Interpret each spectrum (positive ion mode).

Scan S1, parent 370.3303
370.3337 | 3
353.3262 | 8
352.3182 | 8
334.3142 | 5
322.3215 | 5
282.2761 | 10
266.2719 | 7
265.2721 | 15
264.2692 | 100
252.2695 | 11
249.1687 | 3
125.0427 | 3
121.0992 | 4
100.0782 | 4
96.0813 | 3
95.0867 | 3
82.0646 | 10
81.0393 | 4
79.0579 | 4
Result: A weak lead: Cer 22:1;O2, C22H43NO3, [M+H]+. Estimated probability 0.61. Retention time: 5.9 min.
Fragment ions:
82.0646: C5H8N+
252.2695: C17H34N+
264.2692: C18H34N+
352.3182: C22H42NO2+
370.3337: C22H44NO3+ precursor

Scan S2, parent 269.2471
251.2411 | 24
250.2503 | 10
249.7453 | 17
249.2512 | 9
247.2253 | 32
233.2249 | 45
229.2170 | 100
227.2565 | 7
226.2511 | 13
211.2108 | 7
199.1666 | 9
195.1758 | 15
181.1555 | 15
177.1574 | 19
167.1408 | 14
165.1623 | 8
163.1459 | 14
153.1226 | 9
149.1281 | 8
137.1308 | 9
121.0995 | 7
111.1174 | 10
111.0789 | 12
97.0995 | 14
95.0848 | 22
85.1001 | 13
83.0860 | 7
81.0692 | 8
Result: Composition C17H33O2+; not identified further. Retention time: 5.9 min.

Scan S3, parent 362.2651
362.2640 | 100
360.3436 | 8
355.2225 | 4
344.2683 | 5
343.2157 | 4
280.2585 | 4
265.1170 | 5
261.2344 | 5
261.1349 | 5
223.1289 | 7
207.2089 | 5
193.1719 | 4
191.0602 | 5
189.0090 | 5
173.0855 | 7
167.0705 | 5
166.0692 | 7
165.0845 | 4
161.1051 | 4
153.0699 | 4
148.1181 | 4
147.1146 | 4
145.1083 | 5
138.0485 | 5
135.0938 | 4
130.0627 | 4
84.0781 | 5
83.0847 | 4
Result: Ion formula probably C20H37NNaO3+. Another ion of the same compound would help confirm this. Retention time: 5.9 min.

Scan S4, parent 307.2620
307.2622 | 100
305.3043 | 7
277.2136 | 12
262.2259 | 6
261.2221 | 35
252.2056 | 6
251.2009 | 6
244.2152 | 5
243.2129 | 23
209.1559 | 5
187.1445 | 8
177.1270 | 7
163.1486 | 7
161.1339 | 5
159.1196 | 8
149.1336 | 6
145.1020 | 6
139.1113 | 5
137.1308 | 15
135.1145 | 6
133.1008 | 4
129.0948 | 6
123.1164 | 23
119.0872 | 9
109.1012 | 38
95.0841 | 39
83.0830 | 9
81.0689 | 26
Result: Composition C20H35O2+; not identified further. A better scan would help confirm this. Retention time: 6.0 min.

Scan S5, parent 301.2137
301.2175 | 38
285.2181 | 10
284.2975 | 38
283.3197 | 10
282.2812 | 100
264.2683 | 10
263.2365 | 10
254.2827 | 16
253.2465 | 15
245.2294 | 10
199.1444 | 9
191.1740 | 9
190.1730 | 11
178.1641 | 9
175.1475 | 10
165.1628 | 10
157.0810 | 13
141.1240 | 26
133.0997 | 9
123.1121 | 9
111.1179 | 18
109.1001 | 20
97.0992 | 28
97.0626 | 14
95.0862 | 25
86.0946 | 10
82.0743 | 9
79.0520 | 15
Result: Composition C18H30NaO2+; not identified further. Another ion of the same compound would help confirm this. Some main peaks are unassigned, so the spectrum may be mixed. Retention time: 6.0 min.

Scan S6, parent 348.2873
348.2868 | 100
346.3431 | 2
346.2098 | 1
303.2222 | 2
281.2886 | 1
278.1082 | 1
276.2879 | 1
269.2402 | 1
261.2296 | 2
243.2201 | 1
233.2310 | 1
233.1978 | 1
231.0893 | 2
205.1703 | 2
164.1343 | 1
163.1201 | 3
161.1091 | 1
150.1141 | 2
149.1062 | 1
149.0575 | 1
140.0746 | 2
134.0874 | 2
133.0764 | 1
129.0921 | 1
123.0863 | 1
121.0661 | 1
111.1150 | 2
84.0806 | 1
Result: Ion formula probably C22H38NO2+. A better scan would help confirm this. Retention time: 6.0 min.

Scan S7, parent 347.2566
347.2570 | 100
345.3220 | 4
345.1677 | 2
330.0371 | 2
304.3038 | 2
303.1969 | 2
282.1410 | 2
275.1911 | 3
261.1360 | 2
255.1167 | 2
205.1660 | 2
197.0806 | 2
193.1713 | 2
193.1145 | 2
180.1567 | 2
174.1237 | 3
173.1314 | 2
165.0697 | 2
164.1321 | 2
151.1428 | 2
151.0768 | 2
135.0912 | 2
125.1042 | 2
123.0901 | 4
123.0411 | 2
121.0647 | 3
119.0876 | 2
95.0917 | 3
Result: Ion formula probably C22H35O3+. A better scan would help confirm this. Retention time: 6.0 min.

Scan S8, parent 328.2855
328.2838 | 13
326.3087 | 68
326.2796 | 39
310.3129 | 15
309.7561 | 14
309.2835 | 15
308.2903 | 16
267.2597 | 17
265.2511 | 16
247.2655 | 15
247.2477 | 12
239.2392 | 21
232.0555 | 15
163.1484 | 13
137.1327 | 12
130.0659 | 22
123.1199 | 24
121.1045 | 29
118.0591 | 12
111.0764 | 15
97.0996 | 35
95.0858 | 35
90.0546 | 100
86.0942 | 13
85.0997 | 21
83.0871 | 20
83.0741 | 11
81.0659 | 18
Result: Tentatively Ala-C16:0, CCCCCCCCCCCCCCCC(=O)NC(C)C(=O)O or a related isomer (C19H37NO3, [M+H]+). Some main peaks are unassigned, so the spectrum may be mixed. Retention time: 6.0 min.

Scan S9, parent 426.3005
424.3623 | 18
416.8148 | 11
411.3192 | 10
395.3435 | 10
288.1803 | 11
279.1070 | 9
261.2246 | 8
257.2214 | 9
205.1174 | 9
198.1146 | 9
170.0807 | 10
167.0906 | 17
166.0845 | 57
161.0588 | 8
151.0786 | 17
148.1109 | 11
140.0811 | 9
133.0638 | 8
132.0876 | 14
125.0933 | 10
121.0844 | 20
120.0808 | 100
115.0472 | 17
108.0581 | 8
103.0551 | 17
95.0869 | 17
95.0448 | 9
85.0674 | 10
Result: Probably FA 18:3 amide of phenylalanine, C27H39NO3, as [M+H]+. Some main peaks are unassigned, so the spectrum may be mixed. Retention time: 6.1 min.

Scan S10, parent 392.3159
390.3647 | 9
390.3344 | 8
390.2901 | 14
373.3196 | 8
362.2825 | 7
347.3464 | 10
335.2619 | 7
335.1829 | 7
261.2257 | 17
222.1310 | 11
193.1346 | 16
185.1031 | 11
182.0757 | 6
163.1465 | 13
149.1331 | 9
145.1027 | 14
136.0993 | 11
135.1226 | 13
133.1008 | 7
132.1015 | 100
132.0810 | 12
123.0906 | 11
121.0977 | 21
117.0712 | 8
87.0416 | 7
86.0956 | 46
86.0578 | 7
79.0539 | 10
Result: Probably FA 18:3 amide of leucine, C24H41NO3, as [M+H]+. Estimated probability 0.74. Retention time: 6.1 min.
Fragment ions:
79.0539: C6H7+
86.0956: C5H12N+
132.0810: C9H10N+
132.1015: C6H14NO2+
133.1008: C10H13+
149.1331: C11H17+

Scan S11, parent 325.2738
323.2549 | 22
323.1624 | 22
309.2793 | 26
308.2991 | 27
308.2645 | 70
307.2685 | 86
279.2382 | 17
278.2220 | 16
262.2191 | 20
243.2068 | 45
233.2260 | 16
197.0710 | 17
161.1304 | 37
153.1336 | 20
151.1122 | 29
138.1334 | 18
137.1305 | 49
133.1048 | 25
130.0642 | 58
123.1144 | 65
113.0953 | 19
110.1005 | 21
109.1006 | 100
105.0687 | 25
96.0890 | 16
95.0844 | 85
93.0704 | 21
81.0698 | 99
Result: Composition C20H37O3+; not identified further. Some main peaks are unassigned, so the spectrum may be mixed. Retention time: 6.1 min.

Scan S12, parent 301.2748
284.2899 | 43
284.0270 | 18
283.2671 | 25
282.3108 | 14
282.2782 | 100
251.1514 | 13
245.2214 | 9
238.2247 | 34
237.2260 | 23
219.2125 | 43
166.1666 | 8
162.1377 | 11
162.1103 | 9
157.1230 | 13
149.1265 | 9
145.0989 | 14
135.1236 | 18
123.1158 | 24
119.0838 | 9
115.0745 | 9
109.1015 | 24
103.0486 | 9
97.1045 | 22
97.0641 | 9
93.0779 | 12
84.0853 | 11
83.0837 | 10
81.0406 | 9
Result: Ion formula probably C18H37O3+. Some main peaks are unassigned, so the spectrum may be mixed. Retention time: 6.1 min.

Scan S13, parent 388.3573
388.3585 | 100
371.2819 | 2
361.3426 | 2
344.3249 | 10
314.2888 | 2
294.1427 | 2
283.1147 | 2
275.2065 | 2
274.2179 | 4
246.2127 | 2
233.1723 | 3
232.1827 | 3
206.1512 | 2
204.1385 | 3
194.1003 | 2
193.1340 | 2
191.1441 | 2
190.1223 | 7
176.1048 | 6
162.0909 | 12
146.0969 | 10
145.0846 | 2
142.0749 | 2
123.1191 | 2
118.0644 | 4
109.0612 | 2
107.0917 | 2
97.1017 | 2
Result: Ion formula probably C26H46NO+. Retention time: 6.1 min.

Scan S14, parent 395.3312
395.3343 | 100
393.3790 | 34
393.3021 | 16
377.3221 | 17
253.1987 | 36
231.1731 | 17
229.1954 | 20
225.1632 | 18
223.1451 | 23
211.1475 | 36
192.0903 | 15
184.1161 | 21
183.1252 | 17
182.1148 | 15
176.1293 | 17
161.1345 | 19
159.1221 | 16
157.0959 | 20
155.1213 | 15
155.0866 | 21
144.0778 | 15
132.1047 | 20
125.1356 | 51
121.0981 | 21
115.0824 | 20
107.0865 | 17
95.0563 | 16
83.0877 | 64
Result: Losses from the precursor: H2O to 377.3221. Retention time: 6.1 min.

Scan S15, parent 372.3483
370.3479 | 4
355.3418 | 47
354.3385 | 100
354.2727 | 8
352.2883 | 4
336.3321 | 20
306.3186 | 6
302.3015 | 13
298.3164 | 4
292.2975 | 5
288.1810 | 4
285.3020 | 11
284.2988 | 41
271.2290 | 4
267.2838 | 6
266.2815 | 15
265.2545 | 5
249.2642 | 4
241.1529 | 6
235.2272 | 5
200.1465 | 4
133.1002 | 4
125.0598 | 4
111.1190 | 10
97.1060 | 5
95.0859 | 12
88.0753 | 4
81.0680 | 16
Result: Ion formula probably C22H46NO3+. A better scan would help confirm this. Retention time: 6.1 min.

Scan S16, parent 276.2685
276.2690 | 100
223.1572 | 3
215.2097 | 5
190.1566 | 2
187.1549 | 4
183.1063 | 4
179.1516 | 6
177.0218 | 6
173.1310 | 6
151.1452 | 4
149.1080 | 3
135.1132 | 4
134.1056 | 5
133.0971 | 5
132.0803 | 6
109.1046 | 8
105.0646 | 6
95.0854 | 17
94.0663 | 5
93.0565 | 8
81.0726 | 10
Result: Composition C19H34N+; not identified further. Retention time: 6.2 min.

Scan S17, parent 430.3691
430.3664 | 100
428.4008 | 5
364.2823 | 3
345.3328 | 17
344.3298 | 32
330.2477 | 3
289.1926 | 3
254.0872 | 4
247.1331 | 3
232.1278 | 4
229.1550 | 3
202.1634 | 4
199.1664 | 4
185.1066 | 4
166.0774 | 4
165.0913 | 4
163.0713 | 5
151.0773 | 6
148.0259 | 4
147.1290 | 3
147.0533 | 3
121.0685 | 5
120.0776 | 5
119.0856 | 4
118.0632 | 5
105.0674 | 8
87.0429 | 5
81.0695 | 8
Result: Low-mass fragments fit 119.0856 C9H11+, 87.0429 C4H7O2+, 81.0695 C6H9+. Retention time: 6.2 min.

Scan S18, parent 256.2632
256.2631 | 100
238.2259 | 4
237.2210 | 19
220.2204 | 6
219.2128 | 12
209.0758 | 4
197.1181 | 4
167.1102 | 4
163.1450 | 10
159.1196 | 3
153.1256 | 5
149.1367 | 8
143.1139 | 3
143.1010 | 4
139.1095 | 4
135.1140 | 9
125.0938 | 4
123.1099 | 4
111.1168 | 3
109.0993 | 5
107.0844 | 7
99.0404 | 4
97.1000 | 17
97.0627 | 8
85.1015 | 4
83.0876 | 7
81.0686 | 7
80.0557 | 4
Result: Ion formula probably C16H34NO+. Retention time: 6.2 min.

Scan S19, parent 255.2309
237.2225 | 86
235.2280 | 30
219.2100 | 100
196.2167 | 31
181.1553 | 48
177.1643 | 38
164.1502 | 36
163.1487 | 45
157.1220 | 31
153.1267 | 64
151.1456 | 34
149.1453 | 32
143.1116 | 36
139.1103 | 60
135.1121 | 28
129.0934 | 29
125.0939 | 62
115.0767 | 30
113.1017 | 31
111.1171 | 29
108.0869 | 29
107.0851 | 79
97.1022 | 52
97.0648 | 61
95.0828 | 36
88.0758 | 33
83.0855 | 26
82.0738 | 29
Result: Composition C16H31O2+; not identified further. Some main peaks are unassigned, so the spectrum may be mixed. Retention time: 6.2 min.

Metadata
Sample origin: Homo sapiens
MS platform: maXis
Sample: extract: methanol-water (1:1); method: reverse phase C18, ESI positive, maXis II; clinical group: healthy; material: feces
Dataset: twin study
